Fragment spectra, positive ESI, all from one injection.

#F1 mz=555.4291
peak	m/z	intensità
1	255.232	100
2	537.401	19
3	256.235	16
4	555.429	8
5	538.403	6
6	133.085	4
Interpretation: Ion formula probably C29H61O9+. The selected precursor is its M+2 isotope peak. (p = 0.66). tR 417 s.

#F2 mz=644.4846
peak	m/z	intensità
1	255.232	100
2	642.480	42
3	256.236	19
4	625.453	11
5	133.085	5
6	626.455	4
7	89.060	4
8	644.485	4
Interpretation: Ion formula probably C34H71KNO7+. Another ion of the same compound would help confirm this. (p = 0.52). tR 416 s.
Fragment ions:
- 255.232 = C16H31O2+

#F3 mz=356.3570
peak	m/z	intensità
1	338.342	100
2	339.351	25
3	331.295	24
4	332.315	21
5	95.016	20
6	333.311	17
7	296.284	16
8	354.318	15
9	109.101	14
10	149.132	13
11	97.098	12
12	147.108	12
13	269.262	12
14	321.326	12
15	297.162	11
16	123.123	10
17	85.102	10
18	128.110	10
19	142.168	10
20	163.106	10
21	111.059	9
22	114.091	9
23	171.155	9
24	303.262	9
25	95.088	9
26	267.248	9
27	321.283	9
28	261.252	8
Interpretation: Fragments with one fitting formula: 149.132 C11H17+, 109.101 C8H13+. tR 430 s.

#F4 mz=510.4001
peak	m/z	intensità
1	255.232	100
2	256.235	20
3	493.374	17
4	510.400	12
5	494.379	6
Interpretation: Tentatively CCCCCCCCCCCCCC(=O)OCCOCCOCCOCCOCCOCCO or a related isomer (C26H52O8, [M+NH4]+). Likely class: Fatty Acyls. (p = 0.60). tR 419 s.
Structure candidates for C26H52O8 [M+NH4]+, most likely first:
- 0.60 CCCCCCCCCCCCCC(=O)OCCOCCOCCOCCOCCOCCO
- 0.40 something else
Fragment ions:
- 255.232 = C16H31O2+
- 493.374 = C26H53O8+ loss of NH3
- 510.400 = precursor

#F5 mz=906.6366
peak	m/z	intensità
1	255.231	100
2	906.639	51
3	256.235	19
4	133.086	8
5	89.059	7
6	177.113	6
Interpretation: [M+NH4]+ of C44H88O17; probably CCCCCCCCCCCCCC(=O)OCCOCCOCCOCCOCCOCCOCCOCCOCCOCCOCCOCCOCCOCCOCCO or a near isomer. Likely class: Fatty Acyls. (p = 0.78). tR 410 s.
Structure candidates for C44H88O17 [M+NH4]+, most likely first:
- 0.78 CCCCCCCCCCCCCC(=O)OCCOCCOCCOCCOCCOCCOCCOCCOCCOCCOCCOCCOCCOCCOCCO
- 0.22 something else
Fragment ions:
- 89.059 = C4H9O2+
- 133.086 = C6H13O3+
- 255.231 = C16H31O2+
- 906.639 = precursor

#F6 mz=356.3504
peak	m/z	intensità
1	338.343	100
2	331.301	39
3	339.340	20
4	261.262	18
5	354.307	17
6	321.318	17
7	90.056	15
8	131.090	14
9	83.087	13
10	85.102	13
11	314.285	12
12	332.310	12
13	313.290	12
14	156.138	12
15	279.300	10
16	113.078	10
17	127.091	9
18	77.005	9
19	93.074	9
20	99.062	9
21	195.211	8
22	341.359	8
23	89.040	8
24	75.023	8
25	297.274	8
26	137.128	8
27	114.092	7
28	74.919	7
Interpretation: Ion formula probably C22H46NO2+. tR 429 s.

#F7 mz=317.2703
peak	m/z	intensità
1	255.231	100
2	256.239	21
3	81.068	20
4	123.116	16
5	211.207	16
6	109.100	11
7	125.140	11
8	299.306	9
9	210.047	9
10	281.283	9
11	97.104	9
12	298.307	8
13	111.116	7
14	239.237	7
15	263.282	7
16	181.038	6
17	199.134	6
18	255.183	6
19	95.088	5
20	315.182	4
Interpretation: Tentatively 2-(2-hydroxyethoxy)ethyl tetradecanoate, CCCCCCCCCCCCCC(=O)OCCOCCO or a related isomer (C18H36O4, [M+H]+). Likely class: Fatty Acyls. This scan alone may not settle the call. (p = 0.70). tR 423 s.
Structure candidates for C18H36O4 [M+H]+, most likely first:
- 0.70 2-(2-hydroxyethoxy)ethyl tetradecanoate, CCCCCCCCCCCCCC(=O)OCCOCCO
- 0.30 something else
Fragment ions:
- 111.116 = C8H15+
- 123.116 = C9H15+
- 239.237 = C16H31O+ loss of C2H6O3
- 255.231 = C16H31O2+ loss of C2H6O2

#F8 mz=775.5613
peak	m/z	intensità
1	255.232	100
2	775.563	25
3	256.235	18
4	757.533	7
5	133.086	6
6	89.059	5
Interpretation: Ion formula probably C39H81O14+. The selected precursor is its M+2 isotope peak. (p = 0.61). tR 414 s.

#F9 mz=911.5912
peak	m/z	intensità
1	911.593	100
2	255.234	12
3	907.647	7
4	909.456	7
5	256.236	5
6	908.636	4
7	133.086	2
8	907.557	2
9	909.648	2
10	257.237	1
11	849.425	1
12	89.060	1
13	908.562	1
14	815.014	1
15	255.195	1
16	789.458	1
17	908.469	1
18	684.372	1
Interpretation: Ion formula probably C44H88NaO17+. tR 408 s.

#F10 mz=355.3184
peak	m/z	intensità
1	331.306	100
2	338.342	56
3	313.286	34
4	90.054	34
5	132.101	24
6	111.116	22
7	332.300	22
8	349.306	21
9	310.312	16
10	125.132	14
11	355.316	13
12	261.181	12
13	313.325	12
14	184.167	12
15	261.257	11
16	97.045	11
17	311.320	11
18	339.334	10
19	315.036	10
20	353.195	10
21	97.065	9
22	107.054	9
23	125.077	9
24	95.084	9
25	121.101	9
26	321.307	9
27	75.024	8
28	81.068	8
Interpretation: Fragments with one fitting formula: 125.132 C9H17+, 121.101 C9H13+, 111.116 C8H15+, 97.065 C6H9O+, 90.054 C3H8NO2+. tR 430 s.

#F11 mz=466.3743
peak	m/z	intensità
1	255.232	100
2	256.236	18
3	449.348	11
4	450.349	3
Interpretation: Tentatively CCCCCCCCCCCCCC(=O)OCCOCCOCCOCCOCCO or a related isomer (C24H48O7, [M+NH4]+). Likely class: Fatty Acyls. (p = 0.67). tR 421 s.
Structure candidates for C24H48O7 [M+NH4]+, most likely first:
- 0.67 CCCCCCCCCCCCCC(=O)OCCOCCOCCOCCOCCO
- 0.33 something else
Fragment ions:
- 255.232 = C16H31O2+
- 449.348 = C24H49O7+ loss of NH3

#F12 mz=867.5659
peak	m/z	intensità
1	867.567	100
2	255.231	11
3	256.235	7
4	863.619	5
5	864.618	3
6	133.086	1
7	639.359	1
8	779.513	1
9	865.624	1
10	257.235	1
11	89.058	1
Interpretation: Ion formula probably C42H84NaO16+. Another ion of the same compound would help confirm this. tR 412 s.

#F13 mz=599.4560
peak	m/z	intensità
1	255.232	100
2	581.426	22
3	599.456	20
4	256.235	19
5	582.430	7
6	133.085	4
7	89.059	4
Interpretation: Ion formula probably C31H65O10+. The selected precursor is its M+2 isotope peak. (p = 0.55). tR 417 s.

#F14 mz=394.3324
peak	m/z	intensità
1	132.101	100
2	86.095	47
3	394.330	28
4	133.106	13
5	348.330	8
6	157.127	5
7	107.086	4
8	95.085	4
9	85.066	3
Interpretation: A weak lead: FA 18:2 amide of leucine, C24H43NO3, [M+H]+. (p = 0.63). tR 438 s.
Fragment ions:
- 86.095 = C5H12N+
- 132.101 = C6H14NO2+
- 394.330 = precursor

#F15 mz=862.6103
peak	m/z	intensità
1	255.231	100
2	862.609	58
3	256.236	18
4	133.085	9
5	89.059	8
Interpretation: [M+NH4]+ of C42H84O16; probably CCCCCCCCCCCCCC(=O)OCCOCCOCCOCCOCCOCCOCCOCCOCCOCCOCCOCCOCCOCCO or a near isomer. Likely class: Fatty Acyls. (p = 0.78). tR 410 s.
Structure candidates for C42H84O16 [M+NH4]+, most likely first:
- 0.78 CCCCCCCCCCCCCC(=O)OCCOCCOCCOCCOCCOCCOCCOCCOCCOCCOCCOCCOCCOCCO
- 0.22 something else
Fragment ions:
- 89.059 = C4H9O2+
- 133.085 = C6H13O3+
- 255.231 = C16H31O2+
- 862.609 = precursor

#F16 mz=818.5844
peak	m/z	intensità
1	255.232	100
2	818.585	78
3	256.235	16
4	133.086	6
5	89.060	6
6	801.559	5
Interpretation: [M+NH4]+ of C40H80O15; probably CCCCCCCCCCCCCC(=O)OCCOCCOCCOCCOCCOCCOCCOCCOCCOCCOCCOCCOCCO or a near isomer. Likely class: Fatty Acyls. (p = 0.78). tR 411 s.
Structure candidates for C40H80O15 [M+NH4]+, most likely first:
- 0.78 CCCCCCCCCCCCCC(=O)OCCOCCOCCOCCOCCOCCOCCOCCOCCOCCOCCOCCOCCO
- 0.22 something else
Fragment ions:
- 89.060 = C4H9O2+
- 133.086 = C6H13O3+
- 255.232 = C16H31O2+
- 801.559 = C40H81O15+ loss of NH3
- 818.585 = precursor

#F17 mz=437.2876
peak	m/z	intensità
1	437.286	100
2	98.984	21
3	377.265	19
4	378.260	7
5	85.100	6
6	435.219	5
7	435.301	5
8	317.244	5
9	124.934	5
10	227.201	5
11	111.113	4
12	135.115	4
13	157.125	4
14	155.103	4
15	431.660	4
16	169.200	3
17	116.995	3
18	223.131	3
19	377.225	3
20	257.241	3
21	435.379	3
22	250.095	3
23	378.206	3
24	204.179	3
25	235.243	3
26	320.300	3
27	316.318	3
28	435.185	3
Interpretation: Ion formula probably C23H42NaO6+. This scan alone may not settle the call. (p = 0.78). tR 436 s.
Fragment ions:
- 85.100 = C6H13+
- 155.103 = C7H16NaO2+
- 227.201 = C14H27O2+
- 235.243 = C17H31+
- 317.244 = C19H34NaO2+
- 377.265 = C21H38NaO4+ loss of C2H4O2
- 437.286 = precursor

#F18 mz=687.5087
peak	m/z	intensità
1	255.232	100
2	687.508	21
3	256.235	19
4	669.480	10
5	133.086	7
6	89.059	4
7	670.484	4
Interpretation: Ion formula probably C35H73O12+. Likely class: Organooxygen compounds. The selected precursor is its M+2 isotope peak. (p = 0.73). tR 416 s.

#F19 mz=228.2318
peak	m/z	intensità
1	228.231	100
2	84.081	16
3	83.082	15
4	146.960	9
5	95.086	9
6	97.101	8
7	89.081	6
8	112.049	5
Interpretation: The ion is C14H30NO+. This scan alone may not settle the call. tR 435 s.

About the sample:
Sample origin: Homo sapiens
Acquired on: maXis impact HD
Preparation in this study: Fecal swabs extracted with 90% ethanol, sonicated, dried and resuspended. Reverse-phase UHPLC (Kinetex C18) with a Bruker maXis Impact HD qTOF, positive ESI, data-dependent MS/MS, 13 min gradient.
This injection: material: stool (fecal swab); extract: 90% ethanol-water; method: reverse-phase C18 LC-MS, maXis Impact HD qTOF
Data set: American Gut Phase 1 - Metabolomics
